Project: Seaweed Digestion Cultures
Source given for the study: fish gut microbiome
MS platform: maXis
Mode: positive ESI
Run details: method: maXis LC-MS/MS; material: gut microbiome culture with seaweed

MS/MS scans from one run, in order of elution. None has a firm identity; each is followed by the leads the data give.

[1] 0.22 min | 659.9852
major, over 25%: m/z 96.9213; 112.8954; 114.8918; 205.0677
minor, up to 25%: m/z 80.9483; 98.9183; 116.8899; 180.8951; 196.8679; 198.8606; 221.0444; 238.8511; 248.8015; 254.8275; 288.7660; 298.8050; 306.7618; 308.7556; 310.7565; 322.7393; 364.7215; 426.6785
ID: Reads as inorganic or metal-containing ion. Confidence 0.80.

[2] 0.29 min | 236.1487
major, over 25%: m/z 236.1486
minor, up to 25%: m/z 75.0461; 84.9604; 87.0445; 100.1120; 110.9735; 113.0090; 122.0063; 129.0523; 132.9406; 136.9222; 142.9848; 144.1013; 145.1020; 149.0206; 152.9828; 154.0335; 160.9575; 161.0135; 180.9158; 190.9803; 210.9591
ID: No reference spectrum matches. No confident formula. By mass alone: 100.1120 C6H14N+, 87.0445 C4H7O2+.

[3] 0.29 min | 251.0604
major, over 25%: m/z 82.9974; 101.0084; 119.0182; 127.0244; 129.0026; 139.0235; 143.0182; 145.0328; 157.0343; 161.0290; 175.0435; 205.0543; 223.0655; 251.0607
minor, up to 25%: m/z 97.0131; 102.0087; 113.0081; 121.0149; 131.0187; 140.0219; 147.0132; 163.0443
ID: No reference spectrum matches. No confident formula. Mass differences fit CO to 223.0655, CH2O2 to 205.0543, C5H8O4 to 119.0182.

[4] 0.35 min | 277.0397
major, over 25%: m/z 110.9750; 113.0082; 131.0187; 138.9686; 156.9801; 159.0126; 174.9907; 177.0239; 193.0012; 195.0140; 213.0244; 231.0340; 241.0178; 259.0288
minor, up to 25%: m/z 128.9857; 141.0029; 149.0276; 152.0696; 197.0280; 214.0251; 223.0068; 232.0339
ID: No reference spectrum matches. No confident formula. Mass differences fit H2O to 259.0288, 2 H2O to 241.0178, CH2O2 to 231.0340, CH2O2 + H2O to 213.0244.

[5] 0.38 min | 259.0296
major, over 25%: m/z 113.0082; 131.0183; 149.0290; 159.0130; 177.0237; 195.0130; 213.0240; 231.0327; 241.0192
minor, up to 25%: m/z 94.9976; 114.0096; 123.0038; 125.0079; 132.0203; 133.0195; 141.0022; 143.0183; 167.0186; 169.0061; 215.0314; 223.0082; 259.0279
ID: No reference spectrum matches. No confident formula. Mass differences fit H2O to 241.0192, 2 H2O to 223.0082, CH2O2 to 213.0240, CH2O2 + H2O to 195.0130.

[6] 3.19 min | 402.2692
major, over 25%: m/z 89.0595 [C4H9O2+]; 103.0749 [C5H11O2+]; 133.0862 [C6H13O3+]; 147.1011 [C7H15O3+]
minor, up to 25%: m/z 87.0436; 90.0641; 104.0794; 134.0902; 148.1025; 177.1107; 221.1388; 385.2414; 386.2483
ID: [M+NH4]+ of C17H36O9, probably COCCOCCOCCOCCOCCOCCOCCOCCO. Confidence 0.77.
Structure candidates for C17H36O9 [M+NH4]+, most likely first: COCCOCCOCCOCCOCCOCCOCCOCCO, p=0.77; none of these, p=0.23

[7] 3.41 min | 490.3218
major, over 25%: m/z 89.0598 [C4H9O2+]; 103.0758 [C5H11O2+]; 133.0856 [C6H13O3+]; 147.1010 [C7H15O3+]; 177.1104
minor, up to 25%: m/z 87.0428 [C4H7O2+]; 104.0786; 105.0831; 107.0702 [C4H11O3+]; 221.1406 [C10H21O5+]; 265.1569 [C19H21O+]; 473.2920; 490.3292 [C21H48NO11+ (precursor)]
ID: [M+NH4]+ of C21H44O11, probably COCCOCCOCCOCCOCCOCCOCCOCCOCCOCCO. Confidence 0.75.
Structure candidates for C21H44O11 [M+NH4]+, most likely first: COCCOCCOCCOCCOCCOCCOCCOCCOCCOCCO, p=0.75; none of these, p=0.25

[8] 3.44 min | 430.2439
major, over 25%: m/z 159.0642 [C7H11O4+]; 216.1227 [C10H18NO4+]
minor, up to 25%: m/z 80.9498; 81.0727; 84.0819 [C5H10N+ tetrahydropyridinium (piperidine type)]; 102.0909 [C5H12NO+]; 115.0380 [C5H7O3+]; 123.1161 [C9H15+]; 124.1218; 128.1052; 164.9193; 217.1270; 242.1389 [C12H20NO4+]; 298.2018; 430.2453 [C21H36NO8+ (precursor)]
ID: [M+H]+ of C21H35NO8, probably COC(=O)CCC(=O)OCCN1C(C)(C)CC(OC(=O)CCC(=O)OC)CC1(C)C. Likely class: Carboxylic acids and derivatives. Confidence 0.78.
Structure candidates for C21H35NO8 [M+H]+, most likely first: COC(=O)CCC(=O)OCCN1C(C)(C)CC(OC(=O)CCC(=O)OC)CC1(C)C, p=0.78; none of these, p=0.22
